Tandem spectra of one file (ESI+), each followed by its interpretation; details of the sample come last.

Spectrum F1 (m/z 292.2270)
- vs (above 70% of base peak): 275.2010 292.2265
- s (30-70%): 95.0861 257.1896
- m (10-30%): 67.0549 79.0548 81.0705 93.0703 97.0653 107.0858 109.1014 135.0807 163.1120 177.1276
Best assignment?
Best ion formula, uncertain: C18H30NO2+. Confidence 0.88. Collision energy 30.
Peak formulas, by exact mass: 292.2265 precursor | 275.2010 C18H27O2+ | 177.1276 C12H17O+ | 163.1120 C11H15O+ | 135.0807 C9H11O+ | 109.1014 C8H13+ | 107.0858 C8H11+ | 97.0653 C6H9O+ | 95.0861 C7H11+ | 93.0703 C7H9+ | 81.0705 C6H9+ | 79.0548 C6H7+ | 67.0549 C5H7+

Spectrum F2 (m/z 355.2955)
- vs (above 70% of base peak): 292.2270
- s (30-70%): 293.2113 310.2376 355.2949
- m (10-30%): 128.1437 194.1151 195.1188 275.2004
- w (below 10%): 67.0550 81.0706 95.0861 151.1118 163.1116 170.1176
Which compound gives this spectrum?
Best ion formula, uncertain: C20H39N2O3+. Collision energy 30.

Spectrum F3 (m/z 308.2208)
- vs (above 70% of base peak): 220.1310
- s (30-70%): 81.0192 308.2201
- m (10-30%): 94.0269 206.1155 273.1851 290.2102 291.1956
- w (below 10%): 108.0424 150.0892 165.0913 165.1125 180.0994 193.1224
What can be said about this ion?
Mass differences fit NH3 to 291.1956, H2O to 290.2102, H2O + NH3 to 273.1851. Formula: undetermined. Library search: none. Collision energy 30.

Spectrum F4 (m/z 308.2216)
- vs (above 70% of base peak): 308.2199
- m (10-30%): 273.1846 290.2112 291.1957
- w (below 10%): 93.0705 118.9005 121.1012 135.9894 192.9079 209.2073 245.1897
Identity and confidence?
Mass differences fit NH3 to 291.1957, H2O to 290.2112, H2O + NH3 to 273.1846. Low-mass fragments fit 121.1012 C9H13+, 93.0705 C7H9+. Formula: undetermined. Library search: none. Collision energy 30.

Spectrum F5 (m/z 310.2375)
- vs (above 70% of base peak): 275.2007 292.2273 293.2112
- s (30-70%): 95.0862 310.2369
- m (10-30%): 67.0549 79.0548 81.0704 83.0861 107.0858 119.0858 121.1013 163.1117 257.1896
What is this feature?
Mass differences fit NH3 to 293.2112, H2O to 292.2273, H2O + NH3 to 275.2007. Low-mass fragments fit 121.1013 C9H13+, 119.0858 C9H11+, 107.0858 C8H11+, 95.0862 C7H11+, 83.0861 C6H11+, 81.0704 C6H9+, 79.0548 C6H7+, 67.0549 C5H7+. Formula: undetermined. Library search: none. Collision energy 30.

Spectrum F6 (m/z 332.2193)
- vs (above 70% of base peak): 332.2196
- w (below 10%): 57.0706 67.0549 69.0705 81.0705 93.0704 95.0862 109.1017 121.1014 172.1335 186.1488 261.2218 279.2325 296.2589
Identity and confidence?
Best ion formula, uncertain: C18H31NNaO3+. Another ion of the same compound would help confirm this. Confidence 0.53. Collision energy 30.
Peak formulas, by exact mass: 332.2196 precursor | 279.2325 C18H31O2+ | 261.2218 C18H29O+ | 186.1488 C10H20NO2+ | 172.1335 C9H18NO2+ | 121.1014 C9H13+ | 109.1017 C8H13+ | 95.0862 C7H11+ | 93.0704 C7H9+ | 81.0705 C6H9+ | 69.0705 C5H9+ | 67.0549 C5H7+ | 57.0706 C4H9+

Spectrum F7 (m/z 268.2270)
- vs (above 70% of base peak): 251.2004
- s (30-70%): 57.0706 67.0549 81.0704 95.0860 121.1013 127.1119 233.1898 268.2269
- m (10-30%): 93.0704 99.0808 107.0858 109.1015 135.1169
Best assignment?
Ion formula C16H30NO2+; adduct and structure open. Confidence 0.97. Collision energy 30.
Peak formulas, by exact mass: 268.2269 precursor | 135.1169 C10H15+ | 127.1119 C8H15O+ | 121.1013 C9H13+ | 109.1015 C8H13+ | 107.0858 C8H11+ | 99.0808 C6H11O+ | 95.0860 C7H11+ | 93.0704 C7H9+ | 81.0704 C6H9+ | 67.0549 C5H7+ | 57.0706 C4H9+

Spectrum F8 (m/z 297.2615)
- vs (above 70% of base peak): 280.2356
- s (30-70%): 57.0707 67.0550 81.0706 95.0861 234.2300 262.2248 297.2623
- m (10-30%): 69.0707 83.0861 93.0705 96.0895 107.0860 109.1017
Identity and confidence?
Ion formula C18H34NO2+; adduct and structure open. What was isolated is the M+1 isotope of that ion. Confidence 0.96. Collision energy 30.

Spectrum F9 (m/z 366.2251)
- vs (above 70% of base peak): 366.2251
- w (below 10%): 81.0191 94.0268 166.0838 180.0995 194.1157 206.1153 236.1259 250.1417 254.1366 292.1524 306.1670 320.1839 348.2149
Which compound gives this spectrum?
Ion C18H33NNaO5+, likely [M+Na]+ of C18H33NO5; structure open. This scan alone may not settle the call. Confidence 0.80. Collision energy 30.
Peak formulas, by exact mass: 366.2251 precursor | 348.2149 C18H31NNaO4+ | 320.1839 C16H27NNaO4+ | 292.1524 C14H23NNaO4+ | 254.1366 C11H21NNaO4+ | 250.1417 C12H21NNaO3+ | 236.1259 C11H19NNaO3+ | 206.1153 C10H17NNaO2+ | 194.1157 C9H17NNaO2+ | 180.0995 C8H15NNaO2+ | 166.0838 C7H13NNaO2+ | 94.0268 C3H5NNaO+ | 81.0191 CH5O4+

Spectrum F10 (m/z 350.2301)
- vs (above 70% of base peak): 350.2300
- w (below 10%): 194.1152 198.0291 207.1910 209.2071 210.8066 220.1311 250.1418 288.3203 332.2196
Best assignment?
Ion formula C18H33NNaO4+; adduct and structure open. This scan alone may not settle the call. Collision energy 30.

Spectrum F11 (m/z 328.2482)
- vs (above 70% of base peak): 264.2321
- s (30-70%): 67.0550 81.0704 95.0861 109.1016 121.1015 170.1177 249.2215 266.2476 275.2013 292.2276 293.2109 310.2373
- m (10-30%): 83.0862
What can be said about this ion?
Ion C18H34NO4+, likely [M+H]+ of C18H33NO4; structure open. Confidence 0.70. Collision energy 30.
Peak formulas, by exact mass: 292.2276 C18H30NO2+ | 275.2013 C18H27O2+ | 249.2215 C17H29O+ | 170.1177 C9H16NO2+ | 121.1015 C9H13+ | 109.1016 C8H13+ | 95.0861 C7H11+ | 83.0862 C6H11+ | 81.0704 C6H9+ | 67.0550 C5H7+

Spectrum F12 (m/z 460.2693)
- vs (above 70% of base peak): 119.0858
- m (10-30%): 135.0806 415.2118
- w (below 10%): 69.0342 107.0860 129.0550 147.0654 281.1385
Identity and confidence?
Mass differences fit C2H7N to 415.2118. Low-mass fragments fit 135.0806 C9H11O+, 119.0858 C9H11+, 107.0860 C8H11+. Formula: undetermined. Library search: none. Collision energy 30.

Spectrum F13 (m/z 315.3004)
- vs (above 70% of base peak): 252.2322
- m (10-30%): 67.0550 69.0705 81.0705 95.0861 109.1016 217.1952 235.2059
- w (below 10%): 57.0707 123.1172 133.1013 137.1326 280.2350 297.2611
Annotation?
Best ion formula, uncertain: C18H39N2O2+. Another ion of the same compound would help confirm this. Confidence 0.74. Collision energy 30.
Peak formulas, by exact mass: 252.2322 C16H30NO+ | 137.1326 C10H17+ | 133.1013 C10H13+ | 123.1172 C9H15+ | 109.1016 C8H13+ | 95.0861 C7H11+ | 81.0705 C6H9+ | 69.0705 C5H9+ | 67.0550 C5H7+ | 57.0707 C4H9+

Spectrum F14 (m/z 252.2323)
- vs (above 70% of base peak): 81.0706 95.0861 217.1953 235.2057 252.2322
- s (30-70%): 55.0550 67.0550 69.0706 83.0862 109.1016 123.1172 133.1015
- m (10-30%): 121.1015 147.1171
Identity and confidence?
Tentatively the lipid FA 16:2 amide (C16H29NO, [M+H]+). Confidence 0.54. Collision energy 30.
Peak formulas, by exact mass: 252.2322 precursor | 235.2057 C16H27O+ | 217.1953 C16H25+ | 133.1015 C10H13+ | 123.1172 C9H15+ | 121.1015 C9H13+ | 109.1016 C8H13+ | 95.0861 C7H11+ | 83.0862 C6H11+ | 81.0706 C6H9+ | 69.0706 C5H9+ | 67.0550 C5H7+ | 55.0550 C4H7+

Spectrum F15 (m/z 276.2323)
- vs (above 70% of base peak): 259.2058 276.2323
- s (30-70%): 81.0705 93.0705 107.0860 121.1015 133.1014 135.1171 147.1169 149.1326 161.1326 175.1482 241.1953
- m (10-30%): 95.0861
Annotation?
Tentatively the lipid FA 18:4 amide (C18H29NO, [M+H]+). Confidence 0.55. Collision energy 30.
Peak formulas, by exact mass: 276.2323 precursor | 259.2058 C18H27O+ | 241.1953 C18H25+ | 175.1482 C13H19+ | 161.1326 C12H17+ | 149.1326 C11H17+ | 147.1169 C11H15+ | 135.1171 C10H15+ | 133.1014 C10H13+ | 121.1015 C9H13+ | 107.0860 C8H11+ | 95.0861 C7H11+ | 93.0705 C7H9+ | 81.0705 C6H9+
